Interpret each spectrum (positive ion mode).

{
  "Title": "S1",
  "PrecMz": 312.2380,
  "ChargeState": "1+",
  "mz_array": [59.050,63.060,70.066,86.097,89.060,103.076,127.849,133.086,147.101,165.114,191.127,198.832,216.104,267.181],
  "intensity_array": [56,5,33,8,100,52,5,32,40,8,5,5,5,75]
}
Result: Ion formula probably C14H34NO6+. This scan alone may not settle the call. Confidence 0.81. Retention time: 146 s.
Peak assignments: 59.050 C3H7O+; 89.060 C4H9O2+; 103.076 C5H11O2+; 133.086 C6H13O3+; 147.101 C7H15O3+; 267.181 C12H27O6+ (loss of C2H7N)

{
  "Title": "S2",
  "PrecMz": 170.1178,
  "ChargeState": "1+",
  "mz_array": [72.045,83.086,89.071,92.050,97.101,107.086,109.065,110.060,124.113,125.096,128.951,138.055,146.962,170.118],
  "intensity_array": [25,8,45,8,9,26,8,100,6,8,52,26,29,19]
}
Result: Ion formula probably C9H16NO2+. Retention time: 154 s.

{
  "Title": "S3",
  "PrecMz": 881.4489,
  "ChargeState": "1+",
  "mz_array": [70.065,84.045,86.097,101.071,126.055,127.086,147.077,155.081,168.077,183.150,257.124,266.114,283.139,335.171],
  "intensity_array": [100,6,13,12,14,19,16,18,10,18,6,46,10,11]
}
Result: Small ions: 168.077 C7H10N3O2+, 155.081 C7H11N2O2+, 147.077 C5H11N2O3+, 127.086 C6H11N2O+, 126.055 C6H8NO2+, 101.071 C4H9N2O+, 86.097 C5H12N+, 84.045 C4H6NO+, 70.065 C4H8N+. Retention time: 125 s.

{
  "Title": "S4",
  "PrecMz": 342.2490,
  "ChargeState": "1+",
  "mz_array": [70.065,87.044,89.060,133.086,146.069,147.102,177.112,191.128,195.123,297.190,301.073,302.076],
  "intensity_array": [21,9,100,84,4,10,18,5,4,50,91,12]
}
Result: Ion formula probably C15H36NO7+. This scan alone may not settle the call. Confidence 0.77. Retention time: 140 s.
Peak assignments: 87.044 C4H7O2+; 89.060 C4H9O2+; 133.086 C6H13O3+; 147.102 C7H15O3+; 177.112 C8H17O4+; 195.123 C8H19O5+; 297.190 C13H29O7+ (loss of C2H7N)

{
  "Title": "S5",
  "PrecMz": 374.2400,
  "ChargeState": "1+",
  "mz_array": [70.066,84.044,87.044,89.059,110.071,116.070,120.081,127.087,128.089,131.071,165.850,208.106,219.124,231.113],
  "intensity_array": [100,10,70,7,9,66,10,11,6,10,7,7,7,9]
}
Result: Candidate ion formulas, none certain: C16H32N5O5+, score 0.52. If right, neutral C16H31N5O5, [M+H]+. Under C16H32N5O5+: assigned ions: 231.113 C13H15N2O2+, 219.124 C10H19O5+, 131.071 C6H11O3+, 127.087 C6H11N2O+, 120.081 C8H10N+, 116.070 C5H10NO2+, 110.071 C5H8N3+, 89.059 C4H9O2+, 87.044 C4H7O2+, 84.044 C4H6NO+, 70.066 C4H8N+. Retention time: 143 s.

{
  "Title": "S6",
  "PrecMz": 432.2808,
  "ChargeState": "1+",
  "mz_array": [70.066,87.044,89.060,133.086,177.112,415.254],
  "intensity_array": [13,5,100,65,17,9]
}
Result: Likely Nonaethylene glycol, OCCOCCOCCOCCOCCOCCOCCOCCOCCO (C18H38O10, [M+NH4]+). Likely class: Organooxygen compounds. Confidence 0.88. Retention time: 158 s.
Peak assignments: 87.044 C4H7O2+; 89.060 C4H9O2+ (*CCOCCO); 133.086 C6H13O3+ (*CCOCCOCCO); 177.112 C8H17O4+ (*CCOCCOCCOCCO); 415.254 C18H39O10+ (loss of NH3)
Ranked candidates for C18H38O10 [M+NH4]+: Nonaethylene glycol, OCCOCCOCCOCCOCCOCCOCCOCCOCCO (0.88); not listed (0.12)

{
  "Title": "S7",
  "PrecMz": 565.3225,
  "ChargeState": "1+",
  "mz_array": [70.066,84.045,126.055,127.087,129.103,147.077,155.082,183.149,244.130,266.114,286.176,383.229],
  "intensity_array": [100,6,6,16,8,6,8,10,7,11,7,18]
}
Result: Small ions: 155.082 C7H11N2O2+, 147.077 C5H11N2O3+, 129.103 C6H13N2O+, 127.087 C6H11N2O+, 126.055 C6H8NO2+, 84.045 C4H6NO+, 70.066 C4H8N+. Retention time: 134 s.

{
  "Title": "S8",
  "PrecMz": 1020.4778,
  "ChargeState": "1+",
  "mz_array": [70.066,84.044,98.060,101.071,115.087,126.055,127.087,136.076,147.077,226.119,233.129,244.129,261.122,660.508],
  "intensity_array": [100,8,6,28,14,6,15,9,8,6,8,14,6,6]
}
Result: Ion formula probably C48H66N11O14+. Confidence 0.56. Retention time: 151 s.
Peak assignments: 70.066 C4H8N+; 84.044 C4H6NO+; 98.060 C5H8NO+; 101.071 C4H9N2O+; 115.087 C5H11N2O+; 126.055 C6H8NO2+; 127.087 C6H11N2O+; 136.076 C8H10NO+; 147.077 C5H11N2O3+; 226.119 C10H16N3O3+; 233.129 C13H17N2O2+; 244.129 C10H18N3O4+

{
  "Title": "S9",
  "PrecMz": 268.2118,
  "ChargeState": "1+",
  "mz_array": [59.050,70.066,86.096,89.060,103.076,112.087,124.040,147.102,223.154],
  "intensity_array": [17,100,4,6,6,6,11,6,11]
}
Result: Ion formula probably C12H30NO5+. The call may need more than this one scan. Confidence 0.73. Retention time: 123 s.
Peak assignments: 59.050 C3H7O+; 89.060 C4H9O2+; 103.076 C5H11O2+; 147.102 C7H15O3+; 223.154 C10H23O5+ (loss of C2H7N)

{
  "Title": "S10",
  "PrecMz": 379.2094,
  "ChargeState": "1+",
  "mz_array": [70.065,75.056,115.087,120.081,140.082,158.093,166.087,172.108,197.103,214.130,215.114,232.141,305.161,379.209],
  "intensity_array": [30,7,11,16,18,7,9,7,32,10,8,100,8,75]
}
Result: [M+H]+ of C17H26N6O4; probably Gly-Arg-Phe, NCC(=O)NC(CCCN=C(N)N)C(=O)NC(Cc1ccccc1)C(=O)O or a near isomer. Likely class: Polypeptides. Confidence 0.72. Retention time: 126 s.
Peak assignments: 70.065 C4H8N+; 75.056 C2H7N2O+; 115.087 C5H11N2O+; 120.081 C8H10N+; 140.082 C6H10N3O+; 158.093 C6H12N3O2+; 166.087 C9H12NO2+; 172.108 C7H14N3O2+; 197.103 C8H13N4O2+; 214.130 C8H16N5O2+; 215.114 C8H15N4O3+; 232.141 C8H18N5O3+; 305.161 C15H21N4O3+ (loss of C2H6N2O); 379.209 precursor
Ranked candidates for C17H26N6O4 [M+H]+: Gly-Arg-Phe, NCC(=O)NC(CCCN=C(N)N)C(=O)NC(Cc1ccccc1)C(=O)O (0.72); not listed (0.28)

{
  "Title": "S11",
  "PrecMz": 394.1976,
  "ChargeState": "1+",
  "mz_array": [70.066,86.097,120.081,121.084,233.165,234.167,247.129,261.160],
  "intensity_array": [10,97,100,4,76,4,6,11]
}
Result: Tentatively Ile-Phe-Asp, CCC(C)C(N)C(=O)NC(Cc1ccccc1)C(=O)NC(CC(=O)O)C(=O)O or a related isomer (C19H27N3O6, [M+H]+). Likely class: Carboxylic acids and derivatives. Confidence 0.51. Retention time: 129 s.
Peak assignments: 70.066 C4H8N+; 86.097 C5H12N+; 120.081 C8H10N+; 233.165 C14H21N2O+; 247.129 C10H19N2O5+; 261.160 C15H21N2O2+
Ranked candidates for C19H27N3O6 [M+H]+: Ile-Phe-Asp, CCC(C)C(N)C(=O)NC(Cc1ccccc1)C(=O)NC(CC(=O)O)C(=O)O (0.51); Leu-Phe-Asp, CC(C)CC(N)C(=O)NC(Cc1ccccc1)C(=O)NC(CC(=O)O)C(=O)O (0.09); not listed (0.40)

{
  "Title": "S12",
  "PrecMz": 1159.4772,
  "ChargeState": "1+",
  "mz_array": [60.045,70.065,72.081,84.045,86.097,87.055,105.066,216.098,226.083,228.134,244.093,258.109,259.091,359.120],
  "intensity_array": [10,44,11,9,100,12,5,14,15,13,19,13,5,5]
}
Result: Small ions: 105.066 C3H9N2O2+, 87.055 C3H7N2O+, 86.097 C5H12N+, 84.045 C4H6NO+, 72.081 C4H10N+, 70.065 C4H8N+, 60.045 C2H6NO+. Retention time: 154 s.

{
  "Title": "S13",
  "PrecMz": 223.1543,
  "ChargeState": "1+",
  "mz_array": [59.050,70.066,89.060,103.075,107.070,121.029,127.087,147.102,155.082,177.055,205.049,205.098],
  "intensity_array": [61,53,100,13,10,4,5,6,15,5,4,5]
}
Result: Small ions: 147.102 C7H15O3+, 107.070 C4H11O3+, 103.075 C5H11O2+, 89.060 C4H9O2+, 70.066 C4H8N+, 59.050 C3H7O+. Retention time: 117 s.

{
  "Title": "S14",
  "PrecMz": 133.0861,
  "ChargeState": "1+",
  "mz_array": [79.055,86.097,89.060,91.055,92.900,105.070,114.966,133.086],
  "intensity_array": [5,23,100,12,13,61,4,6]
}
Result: Small ions: 89.060 C4H9O2+. Retention time: 146 s.

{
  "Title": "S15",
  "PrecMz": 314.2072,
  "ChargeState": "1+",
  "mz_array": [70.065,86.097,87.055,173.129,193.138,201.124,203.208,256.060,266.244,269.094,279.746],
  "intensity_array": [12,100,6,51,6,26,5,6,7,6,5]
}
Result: Ion formula probably C15H28N3O4+. Confidence 0.68. Retention time: 152 s.
Peak assignments: 70.065 C4H8N+; 86.097 C5H12N+; 87.055 C3H7N2O+; 173.129 C8H17N2O2+; 201.124 C9H17N2O3+

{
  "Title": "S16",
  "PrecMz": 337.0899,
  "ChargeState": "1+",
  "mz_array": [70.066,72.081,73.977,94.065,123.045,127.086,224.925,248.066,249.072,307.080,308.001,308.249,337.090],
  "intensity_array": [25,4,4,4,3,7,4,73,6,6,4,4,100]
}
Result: Small ions: 127.086 C6H11N2O+, 94.065 C6H8N+, 72.081 C4H10N+, 70.066 C4H8N+. Retention time: 145 s.

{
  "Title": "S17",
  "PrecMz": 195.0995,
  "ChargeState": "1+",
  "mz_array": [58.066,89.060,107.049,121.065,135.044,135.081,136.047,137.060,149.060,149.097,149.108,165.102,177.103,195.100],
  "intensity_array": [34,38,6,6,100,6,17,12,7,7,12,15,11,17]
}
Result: Ion formula probably C9H16NaO3+. Another ion of the same compound would help confirm this. Retention time: 158 s.

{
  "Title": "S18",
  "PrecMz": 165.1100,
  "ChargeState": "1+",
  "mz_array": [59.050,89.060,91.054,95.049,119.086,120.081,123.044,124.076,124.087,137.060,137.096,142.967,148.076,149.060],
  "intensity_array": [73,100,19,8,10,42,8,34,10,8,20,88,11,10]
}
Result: Small ions: 89.060 C4H9O2+. Retention time: 119 s.

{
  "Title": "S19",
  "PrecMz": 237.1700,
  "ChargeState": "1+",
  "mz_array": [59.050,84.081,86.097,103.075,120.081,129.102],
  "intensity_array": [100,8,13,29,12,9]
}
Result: Small ions: 129.102 C6H13N2O+, 120.081 C8H10N+, 103.075 C5H11O2+, 86.097 C5H12N+, 84.081 C5H10N+, 59.050 C3H7O+. Retention time: 151 s.

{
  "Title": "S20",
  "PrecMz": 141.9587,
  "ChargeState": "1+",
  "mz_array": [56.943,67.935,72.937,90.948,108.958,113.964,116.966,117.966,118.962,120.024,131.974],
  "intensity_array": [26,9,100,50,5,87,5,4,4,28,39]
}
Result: Likely inorganic or metal-containing ion. Confidence 0.80. Retention time: 122 s.

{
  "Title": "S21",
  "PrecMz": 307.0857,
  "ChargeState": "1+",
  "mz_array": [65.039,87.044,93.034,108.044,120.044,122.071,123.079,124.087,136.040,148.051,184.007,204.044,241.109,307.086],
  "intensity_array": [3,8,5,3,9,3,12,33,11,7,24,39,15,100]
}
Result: Likely Cc1cc(C)nc(NS(=O)(=O)c2ccc(NC=O)cc2)n1 (C13H14N4O3S, [M+H]+). Likely class: Benzene and substituted derivatives. Confidence 0.73. Retention time: 141 s.
Peak assignments: 65.039 C5H5+; 87.044 C4H7O2+; 93.034 C6H5O+; 108.044 C6H6NO+; 120.044 C7H6NO+ (*c1ccc(NC=O)cc1); 122.071 C6H8N3+ (*Nc1nc(C)cc(C)n1); 123.079 C6H9N3+•; 124.087 C6H10N3+ (*Nc1nc(C)cc(C)n1); 136.040 C7H6NO2+; 148.051 C7H6N3O+; 184.007 C7H6NO3S+ (*S(=O)(=O)c1ccc(NC=O)cc1); 204.044 C6H10N3O3S+; 241.109 C13H13N4O+ (loss of H2O2S); 307.086 precursor
Ranked candidates for C13H14N4O3S [M+H]+: Cc1cc(C)nc(NS(=O)(=O)c2ccc(NC=O)cc2)n1 (0.73); not listed (0.27)

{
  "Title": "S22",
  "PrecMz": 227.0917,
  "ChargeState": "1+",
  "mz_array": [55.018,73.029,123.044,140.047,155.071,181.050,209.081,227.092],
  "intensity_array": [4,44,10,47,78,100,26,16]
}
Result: Likely COc1cc(C(=O)CCO)cc(OC)c1O (C11H14O5, [M+H]+). Likely class: Organooxygen compounds. Confidence 0.73. Retention time: 141 s.
Peak assignments: 55.018 C3H3O+; 73.029 C3H5O2+; 123.044 C7H7O2+; 140.047 C7H8O3+•; 155.071 C8H11O3+ (*c1cc(OC)c(O)c(OC)c1); 181.050 C9H9O4+ (loss of C2H6O); 209.081 C11H13O4+ (loss of H2O); 227.092 precursor
Ranked candidates for C11H14O5 [M+H]+: COc1cc(C(=O)CCO)cc(OC)c1O (0.73); not listed (0.27)

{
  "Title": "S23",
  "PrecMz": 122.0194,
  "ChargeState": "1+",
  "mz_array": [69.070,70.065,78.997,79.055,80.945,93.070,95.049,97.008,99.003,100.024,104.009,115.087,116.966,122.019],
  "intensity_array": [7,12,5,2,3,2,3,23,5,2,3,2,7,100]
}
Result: Neutral losses: H2O to 104.009. Retention time: 115 s.

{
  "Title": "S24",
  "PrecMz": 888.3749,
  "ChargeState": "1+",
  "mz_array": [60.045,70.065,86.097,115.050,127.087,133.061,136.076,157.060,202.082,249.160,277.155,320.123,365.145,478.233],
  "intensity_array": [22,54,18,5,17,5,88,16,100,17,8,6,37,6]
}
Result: Ion C39H54N9O15+, likely [M+H]+ of C39H53N9O15; structure open. Confidence 0.77. Retention time: 153 s.
Peak assignments: 60.045 C2H6NO+; 70.065 C4H8N+; 86.097 C5H12N+; 115.050 C4H7N2O2+; 127.087 C6H11N2O+; 133.061 C4H9N2O3+; 136.076 C8H10NO+; 157.060 C6H9N2O3+; 202.082 C7H12N3O4+; 249.160 C14H21N2O2+; 277.155 C15H21N2O3+

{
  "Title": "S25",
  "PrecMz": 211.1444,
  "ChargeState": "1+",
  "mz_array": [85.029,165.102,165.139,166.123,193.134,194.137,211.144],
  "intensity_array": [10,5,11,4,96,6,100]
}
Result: Tentatively 8-(1H-imidazol-5-yl)octanoic acid, O=C(O)CCCCCCCc1cnc[nH]1 (C11H18N2O2, [M+H]+). Confidence 0.52. Retention time: 120 s.
Peak assignments: 85.029 C4H5O2+; 165.102 C9H13N2O+ (loss of C2H6O); 165.139 C10H17N2+ (loss of CH2O2); 166.123 C10H16NO+ (loss of CH3NO); 193.134 C11H17N2O+ (loss of H2O); 211.144 precursor
Ranked candidates for C11H18N2O2 [M+H]+: 8-(1H-imidazol-5-yl)octanoic acid, O=C(O)CCCCCCCc1cnc[nH]1 (0.52); not listed (0.48)

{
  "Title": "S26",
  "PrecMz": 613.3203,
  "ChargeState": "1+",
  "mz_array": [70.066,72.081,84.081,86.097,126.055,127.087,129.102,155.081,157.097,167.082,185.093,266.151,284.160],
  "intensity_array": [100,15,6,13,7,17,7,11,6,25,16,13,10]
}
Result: Ion formula probably C27H45N6O10+. Confidence 0.69. Retention time: 138 s.
Peak assignments: 70.066 C4H8N+; 72.081 C4H10N+; 84.081 C5H10N+; 86.097 C5H12N+; 126.055 C6H8NO2+; 127.087 C6H11N2O+; 129.102 C6H13N2O+; 155.081 C7H11N2O2+; 157.097 C7H13N2O2+; 167.082 C8H11N2O2+; 185.093 C8H13N2O3+; 266.151 C13H20N3O3+; 284.160 C13H22N3O4+

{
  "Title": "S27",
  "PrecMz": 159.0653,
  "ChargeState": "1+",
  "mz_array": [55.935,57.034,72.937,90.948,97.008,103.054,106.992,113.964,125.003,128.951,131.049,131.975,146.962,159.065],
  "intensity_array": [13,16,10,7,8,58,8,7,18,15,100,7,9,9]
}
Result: Ion formula probably C7H11O4+. This scan alone may not settle the call. Much of the strong signal is not assigned to this ion. Retention time: 136 s.

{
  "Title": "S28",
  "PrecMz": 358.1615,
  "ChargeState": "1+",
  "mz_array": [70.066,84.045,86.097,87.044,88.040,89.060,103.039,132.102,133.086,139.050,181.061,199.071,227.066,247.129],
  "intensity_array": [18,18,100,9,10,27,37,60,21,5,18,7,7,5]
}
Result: Ion formula probably C15H24N3O7+. Confidence 0.67. Retention time: 136 s.
Peak assignments: 70.066 C4H8N+; 84.045 C4H6NO+; 86.097 C5H12N+; 87.044 C4H7O2+; 88.040 C3H6NO2+; 89.060 C4H9O2+; 103.039 C4H7O3+; 132.102 C6H14NO2+; 133.086 C6H13O3+; 139.050 C6H7N2O2+; 181.061 C8H9N2O3+; 199.071 C8H11N2O4+; 227.066 C9H11N2O5+; 247.129 C10H19N2O5+
Ranked candidates for C15H23N3O7 [M+H]+: CCC(C)C(NC(=O)C(CC(=O)O)NC(=O)C1CCC(=O)N1)C(=O)O (in silico) (0.05); CC(C)CC(NC(=O)C(CC(=O)O)NC(=O)C1CCC(=O)N1)C(=O)O (in silico) (0.05); not listed (0.90)

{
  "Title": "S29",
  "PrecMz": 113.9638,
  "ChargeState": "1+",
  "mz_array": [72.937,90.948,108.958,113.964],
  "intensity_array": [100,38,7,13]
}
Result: Reads as iron adduct ion (FeC2H4NO+). Confidence 0.97. Retention time: 125 s.

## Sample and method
Organism: Homo sapiens
Instrument: Q Exactive
Material: saliva
Extract: 80% methanol
Time: 12:00 h
Study: SEED - Saliva Dataset
Keywords: saliva, human, SEED
